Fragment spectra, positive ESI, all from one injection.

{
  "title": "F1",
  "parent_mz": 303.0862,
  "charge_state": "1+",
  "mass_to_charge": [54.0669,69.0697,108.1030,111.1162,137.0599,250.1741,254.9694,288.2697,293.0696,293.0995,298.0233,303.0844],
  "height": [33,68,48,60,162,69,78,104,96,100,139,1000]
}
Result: The ion is C16H15O6+. This scan alone may not settle the call. It comes off at 494 s.

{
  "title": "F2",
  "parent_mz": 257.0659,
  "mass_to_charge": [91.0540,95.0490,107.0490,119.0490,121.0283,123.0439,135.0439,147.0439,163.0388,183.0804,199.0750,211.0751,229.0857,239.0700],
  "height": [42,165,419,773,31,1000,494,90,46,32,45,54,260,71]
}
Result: Tentative composition C11H13O7+. Estimated probability 0.63. It comes off at 495 s.
Assigned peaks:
  163.0388: C9H7O3+ loss of C2H6O4
  147.0439: C9H7O2+
  135.0439: C8H7O2+
  123.0439: C7H7O2+
  119.0490: C8H7O+
  107.0490: C7H7O+
  95.0490: C6H7O+
  91.0540: C7H7+

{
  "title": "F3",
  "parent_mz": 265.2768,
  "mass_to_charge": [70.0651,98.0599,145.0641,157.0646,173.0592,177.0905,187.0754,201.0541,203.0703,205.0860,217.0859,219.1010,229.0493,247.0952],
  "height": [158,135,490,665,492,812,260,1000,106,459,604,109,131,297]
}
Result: No confident match or formula. It comes off at 497 s.

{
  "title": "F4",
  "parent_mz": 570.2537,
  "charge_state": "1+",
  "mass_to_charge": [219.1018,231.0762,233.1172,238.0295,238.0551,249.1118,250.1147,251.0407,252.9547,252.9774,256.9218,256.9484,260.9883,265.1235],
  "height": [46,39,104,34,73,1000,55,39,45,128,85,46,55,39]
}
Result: Tentatively Lyoniside, COc1cc(C2c3c(cc(OC)c(O)c3OC)CC(CO)C2COC2OCC(O)C(O)C2O)cc(OC)c1O or a related isomer (C27H36O12, [M+NH4]+). Estimated probability 0.57. It comes off at 498 s.
Chance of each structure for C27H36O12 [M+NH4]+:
  Lyoniside, COc1cc(C2c3c(cc(OC)c(O)c3OC)CC(CO)C2COC2OCC(O)C(O)C2O)cc(OC)c1O (0.18)
  COc1cc(C2c3c(cc(OC)c(OC4OCC(O)C(O)C4O)c3OC)CC(CO)C2CO)cc(OC)c1O (0.06)
  COc1cc(C2c3c(cc(OC)c(O)c3OC)CC(COC3C(O)OCC(O)C3O)C2CO)cc(OC)c1O (0.05)
  not listed (0.71)
Assigned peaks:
  260.9883: C8H5O10+
  249.1118: C14H17O4+
  238.0551: C7H12NO8+
  233.1172: C14H17O3+
  219.1018: C13H15O3+

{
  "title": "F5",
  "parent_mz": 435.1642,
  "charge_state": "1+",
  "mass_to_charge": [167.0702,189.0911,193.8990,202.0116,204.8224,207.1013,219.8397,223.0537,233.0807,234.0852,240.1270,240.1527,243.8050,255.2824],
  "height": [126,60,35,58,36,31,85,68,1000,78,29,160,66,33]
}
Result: [M+H]+ of C22H26O9; best candidate, uncertain: Ciwujiatone, COc1cc(C(=O)C2COC(c3cc(OC)c(O)c(OC)c3)C2CO)cc(OC)c1O. Likely class: Furanoid lignans. This scan alone may not settle the call. Estimated probability 0.57. It comes off at 498 s.
Chance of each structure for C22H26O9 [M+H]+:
  Ciwujiatone, COc1cc(C(=O)C2COC(c3cc(OC)c(O)c(OC)c3)C2CO)cc(OC)c1O (0.57)
  not listed (0.43)
Assigned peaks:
  233.0807: C13H13O4+
  189.0911: C12H13O2+
  167.0702: C9H11O3+

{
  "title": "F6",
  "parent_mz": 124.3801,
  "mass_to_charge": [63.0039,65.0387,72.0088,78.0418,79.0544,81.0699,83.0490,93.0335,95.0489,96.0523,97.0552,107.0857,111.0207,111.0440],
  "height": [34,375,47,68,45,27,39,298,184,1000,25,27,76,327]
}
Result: No confident match or formula. It comes off at 499 s.

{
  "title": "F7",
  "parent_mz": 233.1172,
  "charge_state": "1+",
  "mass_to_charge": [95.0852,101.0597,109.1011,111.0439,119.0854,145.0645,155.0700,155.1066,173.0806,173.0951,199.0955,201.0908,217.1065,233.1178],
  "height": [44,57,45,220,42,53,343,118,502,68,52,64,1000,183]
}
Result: Tentative composition C14H17O3+. May be an in-source fragment. Some main peaks are unassigned, so the spectrum may be mixed. It comes off at 504 s.

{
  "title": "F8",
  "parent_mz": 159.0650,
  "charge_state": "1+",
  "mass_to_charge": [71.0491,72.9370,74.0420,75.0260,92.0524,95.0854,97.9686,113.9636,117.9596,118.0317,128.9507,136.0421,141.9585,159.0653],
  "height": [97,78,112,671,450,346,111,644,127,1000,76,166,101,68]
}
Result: The ion is C7H11O4+. May be an in-source fragment. Some main peaks are unassigned, so the spectrum may be mixed. It comes off at 504 s.

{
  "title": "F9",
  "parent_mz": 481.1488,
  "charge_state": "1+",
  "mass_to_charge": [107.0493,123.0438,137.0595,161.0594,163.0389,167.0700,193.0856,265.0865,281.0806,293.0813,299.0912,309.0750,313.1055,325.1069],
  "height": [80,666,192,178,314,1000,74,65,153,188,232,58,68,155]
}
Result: Likely formula C26H24O9 ([M+H]+, ion C26H25O9+). Estimated probability 0.77. It comes off at 505 s.
Assigned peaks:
  325.1069: C19H17O5+
  313.1055: C18H17O5+
  309.0750: C18H13O5+
  299.0912: C17H15O5+
  293.0813: C18H13O4+
  281.0806: C17H13O4+
  193.0856: C11H13O3+
  167.0700: C9H11O3+
  163.0389: C9H7O3+
  161.0594: C10H9O2+
  137.0595: C8H9O2+
  123.0438: C7H7O2+
  107.0493: C7H7O+

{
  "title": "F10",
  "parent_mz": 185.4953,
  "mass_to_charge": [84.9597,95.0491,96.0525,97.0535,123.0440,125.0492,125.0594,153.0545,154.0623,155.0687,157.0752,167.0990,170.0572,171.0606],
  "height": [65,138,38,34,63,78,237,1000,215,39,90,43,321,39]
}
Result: Unknown. It comes off at 505 s.

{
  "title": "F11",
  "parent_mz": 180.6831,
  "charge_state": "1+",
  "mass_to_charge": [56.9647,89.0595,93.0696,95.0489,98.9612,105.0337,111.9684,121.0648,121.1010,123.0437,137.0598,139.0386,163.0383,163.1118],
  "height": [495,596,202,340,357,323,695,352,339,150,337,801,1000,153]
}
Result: Not annotated. It comes off at 506 s.

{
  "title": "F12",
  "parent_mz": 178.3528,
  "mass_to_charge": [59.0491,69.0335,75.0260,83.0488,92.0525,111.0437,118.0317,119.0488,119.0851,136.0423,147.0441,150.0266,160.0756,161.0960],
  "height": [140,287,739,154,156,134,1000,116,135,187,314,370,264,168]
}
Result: Unknown. It comes off at 506 s.

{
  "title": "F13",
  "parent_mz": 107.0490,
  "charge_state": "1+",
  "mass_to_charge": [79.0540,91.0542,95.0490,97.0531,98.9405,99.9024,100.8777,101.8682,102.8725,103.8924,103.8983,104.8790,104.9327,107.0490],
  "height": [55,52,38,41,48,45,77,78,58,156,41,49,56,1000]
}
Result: Tentative composition C7H7O+. It comes off at 507 s.

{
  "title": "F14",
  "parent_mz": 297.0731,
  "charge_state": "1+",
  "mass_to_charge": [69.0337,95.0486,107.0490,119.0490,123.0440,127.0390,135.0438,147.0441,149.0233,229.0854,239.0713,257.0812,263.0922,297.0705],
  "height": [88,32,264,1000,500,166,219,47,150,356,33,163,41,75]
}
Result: Tentative composition C15H14NaO5+. Estimated probability 0.54. It comes off at 507 s.
Assigned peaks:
  297.0705: C15H14NaO5+ precursor
  257.0812: C15H13O4+ loss of HNaO
  229.0854: C14H13O3+ loss of CHNaO2
  149.0233: C8H5O3+
  147.0441: C9H7O2+
  135.0438: C8H7O2+
  127.0390: C6H7O3+
  123.0440: C7H7O2+
  119.0490: C8H7O+
  107.0490: C7H7O+
  69.0337: C4H5O+

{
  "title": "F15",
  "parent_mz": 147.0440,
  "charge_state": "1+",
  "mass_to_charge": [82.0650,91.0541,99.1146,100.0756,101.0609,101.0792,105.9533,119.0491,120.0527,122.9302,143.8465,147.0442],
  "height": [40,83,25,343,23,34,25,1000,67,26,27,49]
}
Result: The ion is C9H7O2+. This scan alone may not settle the call. Estimated probability 0.94. It comes off at 508 s.
Assigned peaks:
  147.0442: C9H7O2+ precursor
  119.0491: C8H7O+ loss of CO
  91.0541: C7H7+ loss of C2O2

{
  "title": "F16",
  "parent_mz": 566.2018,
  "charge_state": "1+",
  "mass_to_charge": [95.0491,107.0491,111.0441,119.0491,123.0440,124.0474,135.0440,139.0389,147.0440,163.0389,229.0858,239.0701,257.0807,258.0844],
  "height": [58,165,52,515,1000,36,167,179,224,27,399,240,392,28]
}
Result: Tentatively Afzelechin, Oc1ccc(C2Oc3cc(O)cc(O)c3CC2O)cc1 or a related isomer (C15H14O5, [2M+NH4]+). Another ion of the same compound would help confirm this. Estimated probability 0.66. It comes off at 508 s.
Assigned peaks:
  257.0807: C15H13O4+
  239.0701: C15H11O3+
  229.0858: C14H13O3+
  147.0440: C9H7O2+
  139.0389: C7H7O3+
  135.0440: C8H7O2+
  123.0440: C7H7O2+
  119.0491: C8H7O+
  111.0441: C6H7O2+
  107.0491: C7H7O+
  95.0491: C6H7O+

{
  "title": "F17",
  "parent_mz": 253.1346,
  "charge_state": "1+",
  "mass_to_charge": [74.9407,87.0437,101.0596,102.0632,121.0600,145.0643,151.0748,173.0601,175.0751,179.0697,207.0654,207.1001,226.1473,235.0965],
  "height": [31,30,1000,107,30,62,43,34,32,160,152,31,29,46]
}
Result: Ranked ion formulas (unconfirmed): C14H22O2P+ (score 0.34, explains 42%). It comes off at 508 s.

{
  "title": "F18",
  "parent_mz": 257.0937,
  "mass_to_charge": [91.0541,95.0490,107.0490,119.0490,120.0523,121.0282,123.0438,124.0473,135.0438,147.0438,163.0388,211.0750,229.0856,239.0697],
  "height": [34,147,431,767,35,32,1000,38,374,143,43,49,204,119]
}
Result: Ranked ion formulas (unconfirmed): C12H18O4P+ (score 0.44, explains 68%); C14H18KO2+ (score 0.08, explains 68%). Small ions: 123.0438 C7H7O2+, 107.0490 C7H7O+, 95.0490 C6H7O+. It comes off at 509 s.

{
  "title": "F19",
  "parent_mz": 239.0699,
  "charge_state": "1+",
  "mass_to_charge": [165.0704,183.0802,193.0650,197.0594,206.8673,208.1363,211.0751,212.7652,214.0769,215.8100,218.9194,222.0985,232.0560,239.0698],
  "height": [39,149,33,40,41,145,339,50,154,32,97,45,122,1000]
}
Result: The ion is C15H11O3+. It comes off at 511 s.

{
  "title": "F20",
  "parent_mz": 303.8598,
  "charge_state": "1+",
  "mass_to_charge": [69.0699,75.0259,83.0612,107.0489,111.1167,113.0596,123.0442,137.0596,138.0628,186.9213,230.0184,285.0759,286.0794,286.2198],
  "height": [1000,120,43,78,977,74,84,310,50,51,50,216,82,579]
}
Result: Small ions: 69.0699 C5H9+. It comes off at 512 s.

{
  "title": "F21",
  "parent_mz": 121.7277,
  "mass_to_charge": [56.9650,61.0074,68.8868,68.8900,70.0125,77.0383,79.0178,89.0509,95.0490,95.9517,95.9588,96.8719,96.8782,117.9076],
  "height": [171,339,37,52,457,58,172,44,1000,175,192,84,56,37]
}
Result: Not annotated. It comes off at 512 s.

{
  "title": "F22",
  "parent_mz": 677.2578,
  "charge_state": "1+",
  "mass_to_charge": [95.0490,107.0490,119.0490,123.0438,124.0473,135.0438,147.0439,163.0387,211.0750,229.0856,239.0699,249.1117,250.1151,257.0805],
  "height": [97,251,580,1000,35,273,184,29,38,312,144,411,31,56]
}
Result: Small ions: 123.0438 C7H7O2+, 107.0490 C7H7O+, 95.0490 C6H7O+. It comes off at 514 s.

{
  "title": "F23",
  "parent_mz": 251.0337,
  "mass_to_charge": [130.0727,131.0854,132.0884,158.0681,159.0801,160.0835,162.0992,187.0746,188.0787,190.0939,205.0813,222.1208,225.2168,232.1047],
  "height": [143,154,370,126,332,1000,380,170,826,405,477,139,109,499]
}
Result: Not annotated. It comes off at 519 s.

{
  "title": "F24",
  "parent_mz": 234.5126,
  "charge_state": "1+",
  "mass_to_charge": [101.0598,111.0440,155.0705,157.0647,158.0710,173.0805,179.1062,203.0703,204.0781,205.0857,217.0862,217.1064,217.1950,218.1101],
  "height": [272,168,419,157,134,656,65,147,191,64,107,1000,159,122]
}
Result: No confident match or formula. It comes off at 523 s.

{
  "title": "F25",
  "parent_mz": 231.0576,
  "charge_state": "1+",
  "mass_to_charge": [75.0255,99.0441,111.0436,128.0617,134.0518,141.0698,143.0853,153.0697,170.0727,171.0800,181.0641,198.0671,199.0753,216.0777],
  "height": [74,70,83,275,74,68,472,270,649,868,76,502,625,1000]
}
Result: Small ions: 143.0853 C11H11+, 141.0698 C11H9+. It comes off at 523 s.

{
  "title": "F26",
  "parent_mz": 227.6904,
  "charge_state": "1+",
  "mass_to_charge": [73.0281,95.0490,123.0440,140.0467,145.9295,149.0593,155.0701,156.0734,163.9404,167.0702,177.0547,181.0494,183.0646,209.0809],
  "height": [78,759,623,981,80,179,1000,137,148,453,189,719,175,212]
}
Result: Unknown. It comes off at 523 s.

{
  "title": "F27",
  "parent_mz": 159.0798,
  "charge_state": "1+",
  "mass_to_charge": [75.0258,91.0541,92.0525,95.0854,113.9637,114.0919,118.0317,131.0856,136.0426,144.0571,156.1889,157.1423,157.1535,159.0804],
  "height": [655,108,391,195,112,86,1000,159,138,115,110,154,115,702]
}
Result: Tentative composition C11H11O+. May be an in-source fragment. Some main peaks are unassigned, so the spectrum may be mixed. It comes off at 523 s.

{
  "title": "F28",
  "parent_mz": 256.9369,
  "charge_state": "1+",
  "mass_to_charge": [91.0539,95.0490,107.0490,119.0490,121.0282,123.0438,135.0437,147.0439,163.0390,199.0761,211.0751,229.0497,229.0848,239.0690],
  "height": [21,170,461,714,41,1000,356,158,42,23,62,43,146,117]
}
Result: No confident match or formula. It comes off at 523 s.

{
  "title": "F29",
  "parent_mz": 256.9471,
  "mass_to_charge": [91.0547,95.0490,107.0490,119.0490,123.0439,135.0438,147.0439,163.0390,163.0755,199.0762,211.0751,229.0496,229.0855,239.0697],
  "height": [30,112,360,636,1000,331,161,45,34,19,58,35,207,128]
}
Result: No confident match or formula. It comes off at 523 s.

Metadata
Organisms in the study include: Aspergillaceae sp., Meruliaceae sp.
Mass spectrometer: Q Exactive Plus
Preparation in this study: Swabs extracted in ethanol, dried and reconstituted in 5% acetonitrile/water with 0.1% formic acid; wood shavings (20 mg) extracted in 50/50 methanol/water overnight; reversed-phase LC-MS/MS on Q Exactive Plus.
Study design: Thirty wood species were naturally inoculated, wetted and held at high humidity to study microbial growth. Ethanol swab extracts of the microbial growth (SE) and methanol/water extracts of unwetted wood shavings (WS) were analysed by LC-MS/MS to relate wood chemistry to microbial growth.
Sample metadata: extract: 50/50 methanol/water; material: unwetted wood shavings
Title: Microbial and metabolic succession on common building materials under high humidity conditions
